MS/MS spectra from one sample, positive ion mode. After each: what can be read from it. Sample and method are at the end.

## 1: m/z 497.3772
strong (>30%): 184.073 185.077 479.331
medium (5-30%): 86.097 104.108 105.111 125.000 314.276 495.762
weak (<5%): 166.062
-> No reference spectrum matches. No formula scored well. Fragments with one fitting formula: 104.108 C5H14NO+, 86.097 C5H12N+. Elutes at 1.6 min.

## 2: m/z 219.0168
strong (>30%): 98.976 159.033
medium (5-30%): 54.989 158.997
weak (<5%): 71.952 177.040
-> Reads as metal adduct ion. Elutes at 0.1 min.

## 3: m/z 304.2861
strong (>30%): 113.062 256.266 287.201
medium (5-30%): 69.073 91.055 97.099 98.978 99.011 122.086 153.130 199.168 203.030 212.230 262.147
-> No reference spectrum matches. No formula scored well. Fragments with one fitting formula: 91.055 C7H7+. Elutes at 1.0 min.

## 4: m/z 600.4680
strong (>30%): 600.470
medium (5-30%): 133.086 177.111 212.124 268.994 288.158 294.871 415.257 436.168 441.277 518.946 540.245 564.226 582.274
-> [M+NH4]+ of C30H62O10; a weak lead is Polidocanol, CCCCCCCCCCCCOCCOCCOCCOCCOCCOCCOCCOCCOCCO or something close to it. Elutes at 0.4 min.

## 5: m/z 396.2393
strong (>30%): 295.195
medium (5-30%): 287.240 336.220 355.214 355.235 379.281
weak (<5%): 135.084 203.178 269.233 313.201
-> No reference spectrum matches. Formula candidates: C18H38NO6S+ (59% of fragment height). Losses from the precursor: C2H4O2 to 336.220. Elutes at 2.2 min.

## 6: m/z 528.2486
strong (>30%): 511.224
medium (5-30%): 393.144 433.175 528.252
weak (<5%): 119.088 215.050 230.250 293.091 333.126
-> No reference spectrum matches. Formula candidates: C31H34N3O5+ (86% of fragment height); C26H39N3NaO5S+ (86% of fragment height). Assuming C31H34N3O5+: assigned ions: 511.224 C31H31N2O5+, 433.175 C25H25N2O5+, 393.144 C22H21N2O5+. Losses from the precursor: NH3 to 511.224. Elutes at 1.0 min.

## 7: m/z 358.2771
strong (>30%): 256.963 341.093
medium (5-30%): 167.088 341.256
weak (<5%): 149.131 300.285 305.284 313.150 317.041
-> Ion formula probably C20H40NO2S+. Much of the strong signal is not assigned to this ion. Elutes at 1.5 min.

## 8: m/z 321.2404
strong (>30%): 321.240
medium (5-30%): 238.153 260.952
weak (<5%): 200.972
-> Ion formula probably C18H34NaO3+. Another ion of the same compound would help confirm this. Elutes at 1.0 min.

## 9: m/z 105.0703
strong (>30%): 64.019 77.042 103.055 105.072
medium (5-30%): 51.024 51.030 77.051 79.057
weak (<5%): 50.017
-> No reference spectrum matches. No formula scored well. Fragments with one fitting formula: 103.055 C8H7+, 51.024 C4H3+. Elutes at 0.5 min.

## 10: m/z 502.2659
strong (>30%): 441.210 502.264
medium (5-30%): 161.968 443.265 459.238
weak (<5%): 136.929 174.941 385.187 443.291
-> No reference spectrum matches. Formula candidates: C24H40NO10+ (69% of fragment height). Elutes at 2.1 min.

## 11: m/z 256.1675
strong (>30%): 163.073 239.144 [C17H19O+ (loss of NH3)]
medium (5-30%): 105.033 [C7H5O+] 113.955 127.090 133.089 154.977 163.093 177.111 239.168
weak (<5%): 88.112 [C5H14N+] 89.064 91.061 214.151
-> Ion formula probably C17H22NO+. The call may need more than this one scan. Elutes at 1.1 min.

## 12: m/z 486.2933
strong (>30%): 443.252 [C21H41NaO6P+ (loss of C2H5N)] 486.294 [precursor]
weak (<5%): 88.109 88.116 176.994 425.229 425.246
-> Probably LPE O-18:2, C23H46NO6P, as [M+Na]+. Elutes at 2.0 min.

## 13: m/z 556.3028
strong (>30%): 415.284 [C26H39O4+] 556.302 [precursor]
medium (5-30%): 133.086 371.226 [C26H29NO+•] 498.340
weak (<5%): 216.057 230.244 539.425
-> Ion formula probably C28H47NO8P+. Elutes at 1.5 min.

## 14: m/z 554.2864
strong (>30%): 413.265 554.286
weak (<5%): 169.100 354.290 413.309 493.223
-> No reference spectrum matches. Formula candidates: C25H45N3NaO7S+ (89% of fragment height). Elutes at 1.3 min.

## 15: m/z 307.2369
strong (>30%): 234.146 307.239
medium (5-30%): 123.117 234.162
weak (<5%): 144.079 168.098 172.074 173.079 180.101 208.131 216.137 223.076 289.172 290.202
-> Ion formula C18H31N2O2+; adduct and structure open. A better scan would help confirm this. Elutes at 0.5 min.

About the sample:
Source: Mus musculus
Health: diabetic
Enos background: +/+
Genotype: db/db
Material: sciatic nerve
Dataset: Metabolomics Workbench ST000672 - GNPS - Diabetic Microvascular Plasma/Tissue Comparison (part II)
